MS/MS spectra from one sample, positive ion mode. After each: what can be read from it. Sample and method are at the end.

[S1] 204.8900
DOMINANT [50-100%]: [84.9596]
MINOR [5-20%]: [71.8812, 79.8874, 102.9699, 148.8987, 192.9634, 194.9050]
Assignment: Reads as inorganic or metal-containing ion. (p = 0.80). It comes off at 17 s.

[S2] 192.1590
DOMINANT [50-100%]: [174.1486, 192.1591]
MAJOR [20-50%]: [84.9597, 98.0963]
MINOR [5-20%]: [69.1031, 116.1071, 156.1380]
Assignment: Tentatively Triisopropanolamine, CC(O)CN(CC(C)O)CC(C)O (C9H21NO3, [M+H]+). Class: Organonitrogen compounds. (p = 0.50). It comes off at 20 s.
Candidates for C9H21NO3 [M+H]+, with the chance of each: Triisopropanolamine, CC(O)CN(CC(C)O)CC(C)O, p=50%; not listed, p=50%
Peaks: 192.1591 = precursor; 174.1486 = C9H20NO2+ loss of H2O; 156.1380 = C9H18NO+ loss of 2 H2O; 116.1071 = C6H14NO+ loss of C3H8O2; 98.0963 = C6H12N+ loss of C3H10O3

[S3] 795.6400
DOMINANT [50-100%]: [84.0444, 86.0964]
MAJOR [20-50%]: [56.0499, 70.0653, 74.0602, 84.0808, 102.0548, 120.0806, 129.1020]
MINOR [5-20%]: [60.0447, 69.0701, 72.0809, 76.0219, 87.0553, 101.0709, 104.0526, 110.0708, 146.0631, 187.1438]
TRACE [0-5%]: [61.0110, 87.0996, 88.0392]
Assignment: Formula: undetermined. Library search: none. It comes off at 244 s.

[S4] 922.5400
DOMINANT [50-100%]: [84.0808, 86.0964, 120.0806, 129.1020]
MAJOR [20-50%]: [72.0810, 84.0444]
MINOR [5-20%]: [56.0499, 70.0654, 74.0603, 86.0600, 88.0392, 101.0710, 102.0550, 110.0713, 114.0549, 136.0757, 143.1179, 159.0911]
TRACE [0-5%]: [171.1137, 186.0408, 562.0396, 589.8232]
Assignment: Formula: undetermined. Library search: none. It comes off at 248 s.

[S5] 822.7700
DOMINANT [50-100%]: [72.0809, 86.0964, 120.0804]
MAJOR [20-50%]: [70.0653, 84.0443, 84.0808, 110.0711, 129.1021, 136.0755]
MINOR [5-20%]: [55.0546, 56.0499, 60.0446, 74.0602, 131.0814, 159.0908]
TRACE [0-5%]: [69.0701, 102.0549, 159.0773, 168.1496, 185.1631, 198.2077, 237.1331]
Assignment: Formula: undetermined. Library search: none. It comes off at 286 s.

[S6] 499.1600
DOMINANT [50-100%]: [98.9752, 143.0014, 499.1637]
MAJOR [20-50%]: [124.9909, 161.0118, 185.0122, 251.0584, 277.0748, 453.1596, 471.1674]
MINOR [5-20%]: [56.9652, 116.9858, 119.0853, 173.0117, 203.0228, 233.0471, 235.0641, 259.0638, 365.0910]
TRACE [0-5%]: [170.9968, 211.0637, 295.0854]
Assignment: Precursor loses CO to 471.1674. Formula: undetermined. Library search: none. It comes off at 333 s.

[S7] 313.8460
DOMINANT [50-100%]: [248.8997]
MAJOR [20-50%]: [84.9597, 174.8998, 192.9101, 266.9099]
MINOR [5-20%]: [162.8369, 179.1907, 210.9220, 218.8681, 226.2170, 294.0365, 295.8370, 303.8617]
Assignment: Reads as inorganic or metal-containing ion. (p = 0.65). It comes off at 733 s.

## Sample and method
Instrument: Q Exactive
Study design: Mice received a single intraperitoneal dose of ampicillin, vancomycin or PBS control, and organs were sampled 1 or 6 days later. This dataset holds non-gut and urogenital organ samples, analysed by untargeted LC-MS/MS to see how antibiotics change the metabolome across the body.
Run type: blank
Dataset: ABX 3D Mouse Plates 22-28
